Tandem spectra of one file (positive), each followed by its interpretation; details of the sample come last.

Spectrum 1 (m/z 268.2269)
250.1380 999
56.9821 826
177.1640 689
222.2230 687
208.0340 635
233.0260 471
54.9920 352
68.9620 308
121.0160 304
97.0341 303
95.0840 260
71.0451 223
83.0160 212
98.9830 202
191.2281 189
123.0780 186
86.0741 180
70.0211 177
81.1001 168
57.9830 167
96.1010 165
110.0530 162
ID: Best ion formula, uncertain: C16H30NO2+. It comes off at 13.4 min.

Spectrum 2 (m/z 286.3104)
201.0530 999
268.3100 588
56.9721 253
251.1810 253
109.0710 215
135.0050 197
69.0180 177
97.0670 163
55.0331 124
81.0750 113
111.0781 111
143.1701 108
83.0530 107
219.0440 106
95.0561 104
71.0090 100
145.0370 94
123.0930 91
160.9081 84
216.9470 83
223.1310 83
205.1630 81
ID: Best ion formula, uncertain: C18H40NO+. Much of the strong signal is not assigned to this ion. It comes off at 13.4 min.

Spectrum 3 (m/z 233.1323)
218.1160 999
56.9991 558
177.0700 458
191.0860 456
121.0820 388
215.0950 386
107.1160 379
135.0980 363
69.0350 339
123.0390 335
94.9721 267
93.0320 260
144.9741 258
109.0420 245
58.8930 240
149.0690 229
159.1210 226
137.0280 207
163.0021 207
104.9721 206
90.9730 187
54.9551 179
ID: Mass differences fit C3H6 to 191.0860, C4H8 to 177.0700. Formula: undetermined. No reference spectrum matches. It comes off at 13.4 min.

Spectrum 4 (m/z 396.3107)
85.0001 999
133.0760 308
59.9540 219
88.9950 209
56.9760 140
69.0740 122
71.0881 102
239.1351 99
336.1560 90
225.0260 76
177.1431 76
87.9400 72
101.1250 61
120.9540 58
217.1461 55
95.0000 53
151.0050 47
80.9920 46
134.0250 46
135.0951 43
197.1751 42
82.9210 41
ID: Best ion formula, uncertain: C23H42NO4+. This scan alone may not settle the call. Much of the strong signal is not assigned to this ion. It comes off at 13.4 min.

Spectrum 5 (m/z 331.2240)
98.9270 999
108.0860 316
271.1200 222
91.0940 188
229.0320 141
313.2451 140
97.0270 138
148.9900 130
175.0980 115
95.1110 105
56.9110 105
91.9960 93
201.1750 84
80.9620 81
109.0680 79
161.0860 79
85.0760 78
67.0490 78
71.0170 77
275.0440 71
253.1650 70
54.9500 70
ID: Formula: undetermined. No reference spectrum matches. It comes off at 13.4 min.

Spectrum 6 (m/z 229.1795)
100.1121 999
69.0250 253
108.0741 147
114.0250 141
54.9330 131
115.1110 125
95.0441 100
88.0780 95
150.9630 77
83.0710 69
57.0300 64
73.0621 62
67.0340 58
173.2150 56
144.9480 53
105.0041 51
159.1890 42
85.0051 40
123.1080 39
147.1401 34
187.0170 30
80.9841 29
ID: Formula: undetermined. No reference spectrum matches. It comes off at 13.4 min.

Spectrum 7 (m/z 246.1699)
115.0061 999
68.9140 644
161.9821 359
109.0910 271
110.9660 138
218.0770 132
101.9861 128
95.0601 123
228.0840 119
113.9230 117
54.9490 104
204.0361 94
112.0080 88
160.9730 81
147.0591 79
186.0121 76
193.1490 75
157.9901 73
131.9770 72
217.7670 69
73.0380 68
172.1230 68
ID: Best ion formula, uncertain: C12H24NO4+. Much of the strong signal is not assigned to this ion. It comes off at 13.5 min.

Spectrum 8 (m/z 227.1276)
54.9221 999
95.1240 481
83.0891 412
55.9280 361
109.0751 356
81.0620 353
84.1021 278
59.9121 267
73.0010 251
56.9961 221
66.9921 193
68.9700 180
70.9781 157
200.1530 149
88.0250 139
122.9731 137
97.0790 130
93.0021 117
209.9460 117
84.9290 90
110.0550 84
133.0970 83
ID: Ion formula C12H19O4+; adduct and structure open. This scan alone may not settle the call. Much of the strong signal is not assigned to this ion. It comes off at 13.5 min.

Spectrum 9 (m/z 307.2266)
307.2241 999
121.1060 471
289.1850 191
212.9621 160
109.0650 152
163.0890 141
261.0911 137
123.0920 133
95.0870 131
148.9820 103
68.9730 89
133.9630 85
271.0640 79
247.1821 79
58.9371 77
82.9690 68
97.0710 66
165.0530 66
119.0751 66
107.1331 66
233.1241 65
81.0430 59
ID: Best ion formula, uncertain: C19H31O3+. The call may need more than this one scan. Much of the strong signal is not assigned to this ion. It comes off at 13.5 min.

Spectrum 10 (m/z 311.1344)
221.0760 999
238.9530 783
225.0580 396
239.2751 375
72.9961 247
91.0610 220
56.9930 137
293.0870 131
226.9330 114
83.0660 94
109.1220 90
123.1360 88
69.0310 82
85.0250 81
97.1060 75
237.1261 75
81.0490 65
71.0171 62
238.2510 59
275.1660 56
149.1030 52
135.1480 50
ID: Reads as siloxane background ion. This scan alone may not settle the call. (p = 0.93). It comes off at 13.5 min.

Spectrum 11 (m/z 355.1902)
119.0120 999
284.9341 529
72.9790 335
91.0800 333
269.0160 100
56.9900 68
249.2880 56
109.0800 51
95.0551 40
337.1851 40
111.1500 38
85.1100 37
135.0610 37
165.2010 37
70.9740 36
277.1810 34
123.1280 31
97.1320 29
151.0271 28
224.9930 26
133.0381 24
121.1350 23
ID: Best ion formula, uncertain: C22H27O4+. It comes off at 13.5 min.

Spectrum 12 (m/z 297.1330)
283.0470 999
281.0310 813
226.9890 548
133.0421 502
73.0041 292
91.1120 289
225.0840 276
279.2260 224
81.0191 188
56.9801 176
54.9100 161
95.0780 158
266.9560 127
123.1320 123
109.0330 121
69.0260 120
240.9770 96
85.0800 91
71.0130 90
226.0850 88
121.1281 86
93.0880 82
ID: Formula: undetermined. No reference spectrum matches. It comes off at 13.5 min.

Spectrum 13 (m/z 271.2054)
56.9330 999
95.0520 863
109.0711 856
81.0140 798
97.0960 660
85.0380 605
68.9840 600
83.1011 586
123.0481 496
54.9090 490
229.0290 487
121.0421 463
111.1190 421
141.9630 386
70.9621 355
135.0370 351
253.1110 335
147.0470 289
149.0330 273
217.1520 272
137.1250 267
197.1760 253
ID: Formula: undetermined. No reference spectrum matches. It comes off at 13.5 min.

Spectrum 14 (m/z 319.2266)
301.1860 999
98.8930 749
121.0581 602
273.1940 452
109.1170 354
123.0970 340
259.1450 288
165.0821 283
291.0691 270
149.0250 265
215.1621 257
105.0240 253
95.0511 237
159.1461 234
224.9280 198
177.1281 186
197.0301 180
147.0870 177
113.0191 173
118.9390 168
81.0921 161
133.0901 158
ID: Best ion formula, uncertain: C20H31O3+. This scan alone may not settle the call. It comes off at 13.5 min.

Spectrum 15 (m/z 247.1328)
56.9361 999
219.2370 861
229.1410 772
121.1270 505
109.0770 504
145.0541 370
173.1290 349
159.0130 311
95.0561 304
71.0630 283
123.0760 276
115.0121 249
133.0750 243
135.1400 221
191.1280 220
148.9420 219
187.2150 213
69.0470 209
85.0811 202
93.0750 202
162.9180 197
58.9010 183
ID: Formula: undetermined. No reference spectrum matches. It comes off at 13.6 min.

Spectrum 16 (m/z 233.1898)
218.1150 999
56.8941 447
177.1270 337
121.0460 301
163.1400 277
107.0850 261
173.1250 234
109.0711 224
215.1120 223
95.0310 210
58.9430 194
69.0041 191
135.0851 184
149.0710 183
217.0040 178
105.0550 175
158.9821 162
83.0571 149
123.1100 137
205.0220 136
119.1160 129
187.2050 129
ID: Mass differences fit C4H8 to 177.1270. Formula: undetermined. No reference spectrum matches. It comes off at 13.6 min.

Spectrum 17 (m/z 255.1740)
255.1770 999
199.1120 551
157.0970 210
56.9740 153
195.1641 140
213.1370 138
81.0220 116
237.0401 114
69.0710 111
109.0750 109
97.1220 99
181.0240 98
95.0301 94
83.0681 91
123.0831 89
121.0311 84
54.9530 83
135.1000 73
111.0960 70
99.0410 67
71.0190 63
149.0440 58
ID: Formula: undetermined. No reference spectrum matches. It comes off at 13.6 min.

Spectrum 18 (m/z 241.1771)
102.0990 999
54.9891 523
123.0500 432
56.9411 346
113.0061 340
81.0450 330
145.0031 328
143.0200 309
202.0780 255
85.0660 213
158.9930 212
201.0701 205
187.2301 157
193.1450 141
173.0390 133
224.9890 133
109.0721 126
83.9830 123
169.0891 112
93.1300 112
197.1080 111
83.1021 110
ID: Formula: undetermined. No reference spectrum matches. It comes off at 13.6 min.

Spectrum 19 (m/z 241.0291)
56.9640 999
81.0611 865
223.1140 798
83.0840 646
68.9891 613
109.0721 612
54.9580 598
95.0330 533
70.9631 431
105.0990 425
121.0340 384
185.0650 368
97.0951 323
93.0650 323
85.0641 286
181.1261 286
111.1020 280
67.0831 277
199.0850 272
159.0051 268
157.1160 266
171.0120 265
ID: Best ion formula, uncertain: C12H10NaO2S+. Another ion of the same compound would help confirm this. Much of the strong signal is not assigned to this ion. It comes off at 13.6 min.

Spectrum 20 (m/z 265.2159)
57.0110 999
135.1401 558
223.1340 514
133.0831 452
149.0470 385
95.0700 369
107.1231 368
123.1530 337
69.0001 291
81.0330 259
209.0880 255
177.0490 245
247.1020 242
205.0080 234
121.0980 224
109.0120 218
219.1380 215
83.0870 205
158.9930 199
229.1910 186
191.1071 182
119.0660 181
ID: Formula: undetermined. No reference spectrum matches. It comes off at 13.6 min.

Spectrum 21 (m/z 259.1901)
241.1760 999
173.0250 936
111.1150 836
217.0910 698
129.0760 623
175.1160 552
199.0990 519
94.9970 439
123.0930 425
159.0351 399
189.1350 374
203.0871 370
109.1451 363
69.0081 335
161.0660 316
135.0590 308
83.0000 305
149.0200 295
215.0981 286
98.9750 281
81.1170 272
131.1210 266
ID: Formula: undetermined. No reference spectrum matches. It comes off at 13.6 min.

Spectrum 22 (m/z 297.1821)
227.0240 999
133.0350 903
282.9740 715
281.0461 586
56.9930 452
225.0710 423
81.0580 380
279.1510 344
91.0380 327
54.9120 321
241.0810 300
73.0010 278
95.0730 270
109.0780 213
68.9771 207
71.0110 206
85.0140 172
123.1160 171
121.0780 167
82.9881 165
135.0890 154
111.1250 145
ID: Formula: undetermined. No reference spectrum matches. It comes off at 13.6 min.

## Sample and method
Sample origin: Homo sapiens
MS platform: Orbitrap Eclipse
Preparation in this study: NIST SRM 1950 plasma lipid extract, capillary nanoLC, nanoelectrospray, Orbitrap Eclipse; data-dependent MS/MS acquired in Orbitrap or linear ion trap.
Study design: Lipidomics of NIST SRM 1950 reference plasma was used to test a capillary LC/nanoelectrospray method on an Orbitrap Tribrid instrument. MS/MS acquisition in the Orbitrap analyzer was compared with acquisition in the quadrupole linear ion trap (QLT), each in triplicate.
Method: MS/MS in quadrupole linear ion trap
Material: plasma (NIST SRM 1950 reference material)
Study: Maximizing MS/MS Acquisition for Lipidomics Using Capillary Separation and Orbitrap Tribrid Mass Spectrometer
